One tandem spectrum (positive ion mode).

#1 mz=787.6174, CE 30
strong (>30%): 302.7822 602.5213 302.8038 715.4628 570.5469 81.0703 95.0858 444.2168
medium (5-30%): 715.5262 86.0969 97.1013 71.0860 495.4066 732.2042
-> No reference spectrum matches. Formula: undetermined. The spectrum may be mixed. Observed at 10.6 min.

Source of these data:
Instrument: Thermo Q Exactive HF-X Orbitrap
Study design: Hep3B liver cells expressing wild type or I148M mutant PNPLA3 were grown with or without oleic acid to study effects on the cellular lipidome. The design crosses genotype with oleic acid supplementation, with three biological replicates and technical injections each.
Sample: method: data-dependent MS2, positive mode; run type: pooled QC; material: Hep3B Cells; chromatography: Reversed phase; Thermo Accucore C30 (150 x 2.1mm,2.6um)
Title: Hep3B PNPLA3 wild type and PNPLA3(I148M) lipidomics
